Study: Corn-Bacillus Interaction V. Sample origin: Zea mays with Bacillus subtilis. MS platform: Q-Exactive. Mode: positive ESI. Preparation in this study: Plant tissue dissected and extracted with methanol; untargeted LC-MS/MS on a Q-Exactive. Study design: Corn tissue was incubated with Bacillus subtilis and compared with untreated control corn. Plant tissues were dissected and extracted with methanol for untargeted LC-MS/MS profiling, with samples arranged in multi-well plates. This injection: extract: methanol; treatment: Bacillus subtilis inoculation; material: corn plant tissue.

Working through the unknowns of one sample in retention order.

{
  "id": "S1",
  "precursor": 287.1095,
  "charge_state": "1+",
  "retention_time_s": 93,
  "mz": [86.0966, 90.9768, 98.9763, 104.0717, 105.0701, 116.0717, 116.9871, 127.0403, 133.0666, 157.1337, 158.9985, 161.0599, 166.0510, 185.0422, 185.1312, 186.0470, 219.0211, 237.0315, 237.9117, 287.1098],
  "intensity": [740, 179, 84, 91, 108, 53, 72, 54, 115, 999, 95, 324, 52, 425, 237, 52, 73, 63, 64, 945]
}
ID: Fragments with one fitting formula: 105.0701 C8H9+, 86.0966 C5H12N+. Often a marker: 86.0966 (leucine or isoleucine immonium); isomers are possible.

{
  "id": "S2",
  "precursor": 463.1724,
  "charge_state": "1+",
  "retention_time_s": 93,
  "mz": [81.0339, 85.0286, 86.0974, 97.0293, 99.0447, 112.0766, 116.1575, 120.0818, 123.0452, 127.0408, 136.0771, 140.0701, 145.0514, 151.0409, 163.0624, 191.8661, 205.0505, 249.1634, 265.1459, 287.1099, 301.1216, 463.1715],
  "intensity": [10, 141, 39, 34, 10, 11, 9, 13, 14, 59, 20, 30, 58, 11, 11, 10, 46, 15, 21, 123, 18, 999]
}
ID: Fragments with one fitting formula: 112.0766 C6H10NO+, 99.0447 C5H7O2+, 97.0293 C5H5O2+, 86.0974 C5H12N+, 85.0286 C4H5O2+, 81.0339 C5H5O+. Often a marker: 86.0974 (leucine or isoleucine immonium); isomers are possible.

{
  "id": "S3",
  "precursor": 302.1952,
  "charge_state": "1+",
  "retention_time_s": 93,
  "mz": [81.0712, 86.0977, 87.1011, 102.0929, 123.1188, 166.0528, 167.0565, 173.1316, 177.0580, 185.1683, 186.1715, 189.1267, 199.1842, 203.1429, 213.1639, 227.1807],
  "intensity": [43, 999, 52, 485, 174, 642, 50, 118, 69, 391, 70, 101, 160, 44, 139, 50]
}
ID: Tentative composition C15H28NO5+. This scan alone may not settle the call. Much of the strong signal is not assigned to this ion.

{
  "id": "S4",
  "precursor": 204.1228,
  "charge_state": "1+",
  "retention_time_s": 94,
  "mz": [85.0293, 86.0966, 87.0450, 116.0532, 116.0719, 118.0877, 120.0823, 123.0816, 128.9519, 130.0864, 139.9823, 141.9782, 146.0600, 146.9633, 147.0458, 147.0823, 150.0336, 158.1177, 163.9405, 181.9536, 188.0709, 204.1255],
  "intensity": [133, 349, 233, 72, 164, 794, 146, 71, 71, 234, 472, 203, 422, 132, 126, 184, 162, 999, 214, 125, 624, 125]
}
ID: Tentative composition C9H18NO4+. This spectrum alone may not be enough to confirm it.

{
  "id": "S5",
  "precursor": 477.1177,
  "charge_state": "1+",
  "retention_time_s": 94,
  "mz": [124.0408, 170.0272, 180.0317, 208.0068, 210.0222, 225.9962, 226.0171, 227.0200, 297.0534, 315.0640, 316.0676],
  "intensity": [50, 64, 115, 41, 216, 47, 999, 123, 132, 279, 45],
  "assignment": ["", "C7H8NO2S+", "", "C9H6NO3S+", "C9H8NO3S+", "", "C9H8NO4S+", "", "C12H13N2O5S+", "C12H15N2O6S+", ""]
}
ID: Likely formula C18H24N2O11S ([M+H]+, ion C18H25N2O11S+). Confidence 0.74.

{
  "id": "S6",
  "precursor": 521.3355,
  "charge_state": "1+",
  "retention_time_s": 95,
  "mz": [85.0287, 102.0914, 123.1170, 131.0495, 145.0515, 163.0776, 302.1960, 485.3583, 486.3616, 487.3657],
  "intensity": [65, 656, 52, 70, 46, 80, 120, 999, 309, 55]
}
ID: Losses from the precursor: HCl to 485.3583. Fragments with one fitting formula: 123.1170 C9H15+, 85.0287 C4H5O2+.

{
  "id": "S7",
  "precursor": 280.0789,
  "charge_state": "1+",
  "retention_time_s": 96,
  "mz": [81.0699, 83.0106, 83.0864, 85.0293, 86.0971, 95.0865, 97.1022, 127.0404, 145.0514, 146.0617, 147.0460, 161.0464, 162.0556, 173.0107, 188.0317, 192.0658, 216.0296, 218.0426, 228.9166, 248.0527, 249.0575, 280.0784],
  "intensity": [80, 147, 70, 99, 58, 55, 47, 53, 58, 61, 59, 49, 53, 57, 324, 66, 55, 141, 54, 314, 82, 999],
  "assignment": ["C6H9+", "C2H4NaO2+", "C6H11+", "C4H5O2+", "C5H12N+", "C7H11+", "C7H13+", "", "C9H7NO+•", "", "", "C9H7NO2+•", "C9H8NO2+", "", "C8H7NNaO3+", "C10H10NO3+", "", "C9H9NNaO4+", "", "C10H11NNaO5+", "", "C11H15NNaO6+ (precursor)"]
}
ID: Tentative composition C11H15NNaO6+. This scan alone may not settle the call. Confidence 0.76.

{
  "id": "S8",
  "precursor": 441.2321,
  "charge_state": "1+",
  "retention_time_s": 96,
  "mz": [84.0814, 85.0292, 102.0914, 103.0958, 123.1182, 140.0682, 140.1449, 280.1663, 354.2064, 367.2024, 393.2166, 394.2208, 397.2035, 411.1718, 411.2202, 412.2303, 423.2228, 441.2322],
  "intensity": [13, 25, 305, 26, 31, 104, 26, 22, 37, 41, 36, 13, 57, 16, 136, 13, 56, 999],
  "assignment": ["C5H10N+", "C4H5O2+", "C5H12NO+", "", "", "C5H11NNaO2+", "", "", "", "", "", "", "", "", "C17H32N4NaO6+", "", "C18H32N4NaO6+", "C18H34N4NaO7+ (precursor)"]
}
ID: Tentative composition C18H34N4NaO7+. Another ion of the same compound would help confirm this. Confidence 0.72.

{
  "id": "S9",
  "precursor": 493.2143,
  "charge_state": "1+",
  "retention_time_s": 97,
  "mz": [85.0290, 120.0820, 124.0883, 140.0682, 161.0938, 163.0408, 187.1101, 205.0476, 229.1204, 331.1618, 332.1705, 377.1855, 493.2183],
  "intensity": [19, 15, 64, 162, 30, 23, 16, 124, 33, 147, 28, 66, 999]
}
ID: Losses from the precursor: C6H10O5 to 331.1618. Fragments with one fitting formula: 85.0290 C4H5O2+.

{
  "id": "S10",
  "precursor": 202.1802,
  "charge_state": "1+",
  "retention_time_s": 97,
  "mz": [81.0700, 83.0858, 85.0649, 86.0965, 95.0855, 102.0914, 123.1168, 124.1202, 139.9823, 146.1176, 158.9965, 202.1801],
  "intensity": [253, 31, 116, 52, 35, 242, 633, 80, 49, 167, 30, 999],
  "assignment": ["C6H9+", "C6H11+", "C5H9O+", "C5H12N+", "C7H11+", "C5H12NO+", "C9H15+", "", "", "C7H16NO2+", "", "C11H24NO2+ (precursor)"]
}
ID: [M+H]+ of C11H23NO2, probably 4-Hydroxy-1-(2-hydroxyethyl)-2,2,6,6-tetramethylpiperidine, CC1(C)CC(O)CC(C)(C)N1CCO. Confidence 0.78.
Ranked candidates for C11H23NO2 [M+H]+: 4-Hydroxy-1-(2-hydroxyethyl)-2,2,6,6-tetramethylpiperidine, CC1(C)CC(O)CC(C)(C)N1CCO: 78%; 1-(1-hydroxyethyl)-2,2,6,6-tetramethylpiperidin-4-ol, CC(O)N1C(C)(C)CC(O)CC1(C)C: 5%; none of these: 17%

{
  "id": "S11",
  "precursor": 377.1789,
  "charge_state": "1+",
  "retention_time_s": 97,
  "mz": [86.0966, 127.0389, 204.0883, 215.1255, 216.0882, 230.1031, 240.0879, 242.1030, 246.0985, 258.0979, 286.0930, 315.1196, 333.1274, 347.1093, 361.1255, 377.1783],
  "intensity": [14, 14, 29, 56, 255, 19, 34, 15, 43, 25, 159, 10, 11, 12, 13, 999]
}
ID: Tentative composition C15H30NaO9+. This scan alone may not settle the call.

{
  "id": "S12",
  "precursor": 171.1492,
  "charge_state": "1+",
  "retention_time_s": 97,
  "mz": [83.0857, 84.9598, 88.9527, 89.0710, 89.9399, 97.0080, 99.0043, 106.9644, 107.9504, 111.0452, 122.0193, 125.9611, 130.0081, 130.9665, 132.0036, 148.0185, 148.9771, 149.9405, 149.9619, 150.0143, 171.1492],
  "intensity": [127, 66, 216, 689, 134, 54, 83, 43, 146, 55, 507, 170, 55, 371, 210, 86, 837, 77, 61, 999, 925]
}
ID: Tentative composition C9H19N2O+. This spectrum alone may not be enough to confirm it. Much of the strong signal is not assigned to this ion.

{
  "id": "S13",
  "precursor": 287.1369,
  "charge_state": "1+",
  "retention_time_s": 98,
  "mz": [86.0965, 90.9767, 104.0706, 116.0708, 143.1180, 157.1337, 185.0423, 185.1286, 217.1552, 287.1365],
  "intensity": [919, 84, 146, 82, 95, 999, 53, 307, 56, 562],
  "assignment": ["C5H12N+", "", "C4H10NO2+", "C5H10NO2+", "C7H15N2O+", "C8H17N2O+", "", "C9H17N2O2+", "", "C14H20N2NaO3+ (precursor)"]
}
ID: [M+Na]+ of C14H20N2O3; best candidate, uncertain: Propacetamol, CCN(CC)CC(=O)Oc1ccc(NC(C)=O)cc1. This scan alone may not settle the call. Confidence 0.54.
Ranked candidates for C14H20N2O3 [M+Na]+: Propacetamol, CCN(CC)CC(=O)Oc1ccc(NC(C)=O)cc1: 54%; none of these: 46%

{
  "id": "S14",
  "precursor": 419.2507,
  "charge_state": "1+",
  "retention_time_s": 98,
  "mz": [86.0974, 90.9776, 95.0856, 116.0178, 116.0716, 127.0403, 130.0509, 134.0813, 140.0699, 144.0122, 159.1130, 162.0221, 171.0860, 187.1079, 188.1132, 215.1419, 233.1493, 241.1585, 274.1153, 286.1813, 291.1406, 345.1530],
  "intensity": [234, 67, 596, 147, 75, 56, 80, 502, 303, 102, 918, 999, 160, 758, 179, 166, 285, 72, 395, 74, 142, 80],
  "assignment": ["C5H12N+", "", "C7H11+", "", "C5H10NO2+", "", "C5H8NO3+", "C5H12NO3+", "C7H10NO2+", "", "C7H15N2O2+", "", "", "C8H15N2O3+", "", "", "C10H21N2O4+", "", "C11H18N2O6+•", "", "", ""]
}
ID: Tentative composition C18H35N4O7+. Confidence 0.74.

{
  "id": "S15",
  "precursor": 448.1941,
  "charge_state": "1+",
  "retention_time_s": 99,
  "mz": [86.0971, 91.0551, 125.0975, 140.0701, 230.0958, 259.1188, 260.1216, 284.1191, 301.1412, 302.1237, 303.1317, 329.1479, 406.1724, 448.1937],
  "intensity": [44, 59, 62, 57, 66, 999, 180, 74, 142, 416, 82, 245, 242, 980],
  "assignment": ["C5H12N+", "C7H7+", "", "C7H10NO2+", "", "", "", "", "", "C14H16N5O3+", "C11H19N4O6+", "", "C18H24N5O6+", "C19H26N7O6+ (precursor)"]
}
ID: [M+H]+ of C19H25N7O6; best candidate, uncertain: NC1=NC2NCC(CNc3ccc(C(=O)NC(CCC(=O)O)C(=O)O)cc3)NC2C(=O)N1. Class: Carboxylic acids and derivatives. Confidence 0.56.
Ranked candidates for C19H25N7O6 [M+H]+: NC1=NC2NCC(CNc3ccc(C(=O)NC(CCC(=O)O)C(=O)O)cc3)NC2C(=O)N1: 56%; none of these: 44%

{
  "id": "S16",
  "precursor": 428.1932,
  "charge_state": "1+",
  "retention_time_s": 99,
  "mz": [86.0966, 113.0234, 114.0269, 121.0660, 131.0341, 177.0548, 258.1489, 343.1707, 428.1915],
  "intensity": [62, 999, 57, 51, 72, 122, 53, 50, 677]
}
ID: Fragments with one fitting formula: 113.0234 C5H5O3+, 86.0966 C5H12N+.

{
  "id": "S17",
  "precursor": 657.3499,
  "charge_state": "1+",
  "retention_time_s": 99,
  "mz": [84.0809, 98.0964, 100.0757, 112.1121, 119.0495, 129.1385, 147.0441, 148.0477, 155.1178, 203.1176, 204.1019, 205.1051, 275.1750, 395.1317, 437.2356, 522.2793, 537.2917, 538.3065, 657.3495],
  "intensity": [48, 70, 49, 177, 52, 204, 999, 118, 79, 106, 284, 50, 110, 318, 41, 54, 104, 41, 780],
  "assignment": ["C5H10N+", "C6H12N+", "C5H10NO+", "C7H14N+", "C8H7O+", "C7H17N2+", "C9H7O2+", "", "C8H15N2O+", "C12H15N2O+", "C12H14NO2+", "", "C16H23N2O2+", "", "", "C26H40N3O8+", "C26H41N4O8+", "", "C34H49N4O9+ (precursor)"]
}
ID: Tentative composition C34H49N4O9+. Confidence 0.74.
Ranked candidates for C34H48N4O9 [M+H]+: O=C1CC(c2ccc(O)cc2)NCCCNCCCCN(C(=O)C=Cc2ccc(OC3OC(CO)C(O)C(O)C3O)cc2)CCCN1 (in silico): 11%; O=C1CC(c2ccc(OC3OC(CO)C(O)C(O)C3O)cc2)NCCCNCCCCN(C(=O)C=Cc2ccc(O)cc2)CCCN1 (in silico): 3%; none of these: 86%

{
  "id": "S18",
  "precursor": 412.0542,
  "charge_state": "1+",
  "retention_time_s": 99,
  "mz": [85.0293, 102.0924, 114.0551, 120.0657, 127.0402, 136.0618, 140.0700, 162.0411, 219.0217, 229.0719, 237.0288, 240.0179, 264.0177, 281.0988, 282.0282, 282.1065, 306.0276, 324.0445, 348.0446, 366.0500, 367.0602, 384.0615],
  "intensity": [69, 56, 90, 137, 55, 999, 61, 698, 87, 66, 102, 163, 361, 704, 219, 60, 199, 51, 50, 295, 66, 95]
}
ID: Losses from the precursor: CH2O2 to 366.0500. Fragments with one fitting formula: 120.0657 C4H10NO3+, 114.0551 C5H8NO2+, 85.0293 C4H5O2+.

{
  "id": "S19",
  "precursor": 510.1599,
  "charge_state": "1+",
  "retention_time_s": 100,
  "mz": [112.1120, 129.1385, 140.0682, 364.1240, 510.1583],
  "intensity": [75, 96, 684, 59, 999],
  "assignment": ["C7H14N+", "", "C5H11NNaO2+", "C14H22NO10+", "C21H29NNaO12+ (precursor)"]
}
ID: Tentative composition C21H29NNaO12+. Another ion of the same compound would help confirm this. Confidence 0.80.

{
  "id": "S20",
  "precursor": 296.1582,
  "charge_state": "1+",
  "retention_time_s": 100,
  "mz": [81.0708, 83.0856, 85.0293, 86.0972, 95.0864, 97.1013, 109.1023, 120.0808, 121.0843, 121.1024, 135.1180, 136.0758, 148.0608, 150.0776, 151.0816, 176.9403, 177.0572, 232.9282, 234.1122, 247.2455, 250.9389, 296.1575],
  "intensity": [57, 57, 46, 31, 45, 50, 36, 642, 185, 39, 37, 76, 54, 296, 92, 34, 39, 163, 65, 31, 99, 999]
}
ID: The ion is C12H23N3NaO4+. Another ion of the same compound would help confirm this.

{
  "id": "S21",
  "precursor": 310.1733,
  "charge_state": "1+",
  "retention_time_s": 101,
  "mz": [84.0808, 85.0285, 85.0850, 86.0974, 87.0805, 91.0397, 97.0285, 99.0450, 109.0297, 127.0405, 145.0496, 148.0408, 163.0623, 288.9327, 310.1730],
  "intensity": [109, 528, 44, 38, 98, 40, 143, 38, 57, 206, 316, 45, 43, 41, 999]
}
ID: Fragments with one fitting formula: 91.0397 C3H7O3+, 86.0974 C5H12N+, 85.0285 C4H5O2+, 84.0808 C5H10N+. Often a marker: 84.0808 (lysine or pipecolate immonium); isomers are possible.

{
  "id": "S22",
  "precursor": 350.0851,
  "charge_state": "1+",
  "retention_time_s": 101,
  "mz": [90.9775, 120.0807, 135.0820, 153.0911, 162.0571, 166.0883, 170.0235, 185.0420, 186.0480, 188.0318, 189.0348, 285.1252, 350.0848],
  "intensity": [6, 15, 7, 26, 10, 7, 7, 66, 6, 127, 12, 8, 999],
  "assignment": ["", "C8H10N+", "", "C9H13O2+", "", "", "", "C6H10NaO5+", "", "C8H7NNaO3+", "", "", "C14H17NNaO8+ (precursor)"]
}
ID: Likely formula C14H17NO8 ([M+Na]+, ion C14H17NNaO8+). This scan alone may not settle the call. Confidence 0.91.
Ranked candidates for C14H17NO8 [M+Na]+: HBOA + O-Hex, O=C1Nc2ccccc2OC1OC1OC(CO)C(O)C(O)C1O: 31%; O=C1Oc2ccccc2NC1OC1OC(CO)C(O)C(O)C1O: 5%; none of these: 64%
